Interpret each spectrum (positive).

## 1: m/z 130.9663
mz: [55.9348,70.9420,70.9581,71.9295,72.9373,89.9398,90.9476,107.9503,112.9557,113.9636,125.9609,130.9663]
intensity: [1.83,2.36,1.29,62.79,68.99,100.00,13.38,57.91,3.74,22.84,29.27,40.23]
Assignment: Likely inorganic or metal-containing ion. Confidence 0.80. It comes off at 739 s.

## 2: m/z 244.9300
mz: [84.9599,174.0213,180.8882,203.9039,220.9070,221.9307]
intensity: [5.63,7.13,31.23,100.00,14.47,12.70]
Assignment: Likely inorganic or metal-containing ion. Confidence 0.80. It comes off at 733 s.

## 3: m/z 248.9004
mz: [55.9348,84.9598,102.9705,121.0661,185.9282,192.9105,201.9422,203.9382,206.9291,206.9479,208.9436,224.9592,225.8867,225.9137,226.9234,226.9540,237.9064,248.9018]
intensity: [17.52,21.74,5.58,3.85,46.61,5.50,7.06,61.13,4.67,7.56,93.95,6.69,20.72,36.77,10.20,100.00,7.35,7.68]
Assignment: Likely inorganic or metal-containing ion. Confidence 0.80. It comes off at 724 s.

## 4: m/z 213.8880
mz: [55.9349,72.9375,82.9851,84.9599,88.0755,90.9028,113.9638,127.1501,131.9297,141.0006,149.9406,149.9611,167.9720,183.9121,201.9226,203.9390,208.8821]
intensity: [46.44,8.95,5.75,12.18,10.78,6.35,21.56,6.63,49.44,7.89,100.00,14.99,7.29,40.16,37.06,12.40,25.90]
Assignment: Likely inorganic or metal-containing ion. Confidence 0.80. It comes off at 730 s.

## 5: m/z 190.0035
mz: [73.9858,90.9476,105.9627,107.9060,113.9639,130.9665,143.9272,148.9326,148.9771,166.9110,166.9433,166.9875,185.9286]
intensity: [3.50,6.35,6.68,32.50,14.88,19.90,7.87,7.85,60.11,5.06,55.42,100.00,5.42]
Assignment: Likely inorganic or metal-containing ion. Confidence 0.80. It comes off at 727 s.

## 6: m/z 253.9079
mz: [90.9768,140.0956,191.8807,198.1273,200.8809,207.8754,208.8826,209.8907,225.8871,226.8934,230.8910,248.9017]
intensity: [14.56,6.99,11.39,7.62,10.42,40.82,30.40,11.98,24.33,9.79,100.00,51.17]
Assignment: Likely inorganic or metal-containing ion. Confidence 0.80. It comes off at 723 s.

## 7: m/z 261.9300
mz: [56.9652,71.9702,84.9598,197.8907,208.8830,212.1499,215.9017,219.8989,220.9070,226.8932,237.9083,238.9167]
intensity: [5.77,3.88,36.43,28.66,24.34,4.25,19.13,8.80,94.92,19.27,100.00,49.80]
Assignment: Likely inorganic or metal-containing ion. Confidence 0.80. It comes off at 732 s.

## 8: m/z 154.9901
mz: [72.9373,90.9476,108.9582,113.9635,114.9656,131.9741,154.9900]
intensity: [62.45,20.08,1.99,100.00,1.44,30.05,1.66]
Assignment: Likely inorganic or metal-containing ion. Confidence 0.80. It comes off at 738 s.

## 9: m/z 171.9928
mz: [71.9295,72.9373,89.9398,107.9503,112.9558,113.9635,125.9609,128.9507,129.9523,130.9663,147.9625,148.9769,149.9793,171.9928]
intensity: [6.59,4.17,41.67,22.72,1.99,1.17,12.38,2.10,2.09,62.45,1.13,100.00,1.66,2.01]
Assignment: Likely inorganic or metal-containing ion. Confidence 0.80. It comes off at 725 s.

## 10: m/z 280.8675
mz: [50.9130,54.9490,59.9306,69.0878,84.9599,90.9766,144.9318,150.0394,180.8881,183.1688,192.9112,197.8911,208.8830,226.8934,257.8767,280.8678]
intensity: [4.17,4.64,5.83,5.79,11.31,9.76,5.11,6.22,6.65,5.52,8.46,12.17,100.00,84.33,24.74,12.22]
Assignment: Likely inorganic or metal-containing ion. Confidence 0.80. It comes off at 726 s.

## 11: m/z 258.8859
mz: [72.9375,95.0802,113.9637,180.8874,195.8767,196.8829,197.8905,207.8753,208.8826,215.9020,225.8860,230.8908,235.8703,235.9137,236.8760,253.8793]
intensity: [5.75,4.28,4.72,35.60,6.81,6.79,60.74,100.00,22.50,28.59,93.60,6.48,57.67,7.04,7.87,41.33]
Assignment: Likely inorganic or metal-containing ion. Confidence 0.80. It comes off at 730 s.

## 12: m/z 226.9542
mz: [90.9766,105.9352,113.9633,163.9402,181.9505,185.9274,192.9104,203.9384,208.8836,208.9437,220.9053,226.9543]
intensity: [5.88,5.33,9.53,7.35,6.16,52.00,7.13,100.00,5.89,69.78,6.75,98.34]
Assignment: Likely inorganic or metal-containing ion. Confidence 0.80. It comes off at 731 s.

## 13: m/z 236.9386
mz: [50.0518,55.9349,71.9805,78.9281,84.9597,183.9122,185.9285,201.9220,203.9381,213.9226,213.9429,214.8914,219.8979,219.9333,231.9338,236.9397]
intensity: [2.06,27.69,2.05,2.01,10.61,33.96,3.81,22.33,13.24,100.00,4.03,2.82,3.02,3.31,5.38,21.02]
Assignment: Likely inorganic or metal-containing ion. Confidence 0.80. It comes off at 727 s.

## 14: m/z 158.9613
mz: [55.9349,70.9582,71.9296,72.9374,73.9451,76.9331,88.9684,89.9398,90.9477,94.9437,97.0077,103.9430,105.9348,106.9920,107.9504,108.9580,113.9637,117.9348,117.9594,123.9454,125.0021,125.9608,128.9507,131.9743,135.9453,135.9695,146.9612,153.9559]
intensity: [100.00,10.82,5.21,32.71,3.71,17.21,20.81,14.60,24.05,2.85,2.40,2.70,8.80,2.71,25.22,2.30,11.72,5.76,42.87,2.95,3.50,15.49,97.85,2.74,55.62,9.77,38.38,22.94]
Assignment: Likely inorganic or metal-containing ion. Confidence 0.80. It comes off at 732 s.

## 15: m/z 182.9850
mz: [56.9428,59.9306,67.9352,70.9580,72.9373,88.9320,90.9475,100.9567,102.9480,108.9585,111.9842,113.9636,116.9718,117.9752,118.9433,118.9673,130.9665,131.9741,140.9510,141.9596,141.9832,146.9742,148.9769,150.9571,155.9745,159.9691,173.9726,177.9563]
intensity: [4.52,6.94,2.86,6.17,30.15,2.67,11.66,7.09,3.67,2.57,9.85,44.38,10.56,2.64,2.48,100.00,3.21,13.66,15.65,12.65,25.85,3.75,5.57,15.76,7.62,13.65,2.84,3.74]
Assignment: Likely inorganic or metal-containing ion. Confidence 0.80. It comes off at 726 s.

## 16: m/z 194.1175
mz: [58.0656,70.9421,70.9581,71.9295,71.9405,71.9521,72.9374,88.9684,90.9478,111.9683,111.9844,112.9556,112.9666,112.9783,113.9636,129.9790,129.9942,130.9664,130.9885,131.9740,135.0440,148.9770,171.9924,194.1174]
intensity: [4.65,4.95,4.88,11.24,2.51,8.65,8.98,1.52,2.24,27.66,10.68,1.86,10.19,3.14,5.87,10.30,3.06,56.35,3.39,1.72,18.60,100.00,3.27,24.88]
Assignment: Best ion formula, uncertain: C11H16NO2+. Much of the strong signal is not assigned to this ion. It comes off at 728 s.

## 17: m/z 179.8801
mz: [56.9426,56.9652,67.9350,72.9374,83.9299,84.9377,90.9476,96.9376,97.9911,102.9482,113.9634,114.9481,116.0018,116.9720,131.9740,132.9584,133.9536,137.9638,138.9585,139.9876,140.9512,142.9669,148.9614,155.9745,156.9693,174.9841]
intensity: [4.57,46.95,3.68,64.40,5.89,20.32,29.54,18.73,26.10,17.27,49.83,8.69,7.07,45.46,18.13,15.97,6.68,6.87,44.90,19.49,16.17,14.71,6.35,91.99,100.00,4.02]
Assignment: Likely inorganic or metal-containing ion. Confidence 0.80. It comes off at 735 s.

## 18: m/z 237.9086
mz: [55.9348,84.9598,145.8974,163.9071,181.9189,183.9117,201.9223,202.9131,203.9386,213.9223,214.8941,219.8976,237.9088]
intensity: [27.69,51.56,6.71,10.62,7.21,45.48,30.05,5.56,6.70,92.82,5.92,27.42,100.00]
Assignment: Likely inorganic or metal-containing ion. Confidence 0.80. It comes off at 732 s.

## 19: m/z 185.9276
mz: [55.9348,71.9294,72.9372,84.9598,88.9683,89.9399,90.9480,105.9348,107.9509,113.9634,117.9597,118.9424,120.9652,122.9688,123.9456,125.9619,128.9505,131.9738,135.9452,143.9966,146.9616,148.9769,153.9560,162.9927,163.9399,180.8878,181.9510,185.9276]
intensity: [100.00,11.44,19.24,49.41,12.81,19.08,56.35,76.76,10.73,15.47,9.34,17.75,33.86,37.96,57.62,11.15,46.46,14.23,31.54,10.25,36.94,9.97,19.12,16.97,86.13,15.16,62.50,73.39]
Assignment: Likely inorganic or metal-containing ion. Confidence 0.80. It comes off at 735 s.

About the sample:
Sample origin: Mus musculus
Instrument: Q Exactive
Sex: female
Extract: methanol-water (1:1)
Method: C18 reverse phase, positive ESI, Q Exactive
Study: ABX 3D Mouse Plates 17-21
Keywords: Antibiotics, mouse models
Accession: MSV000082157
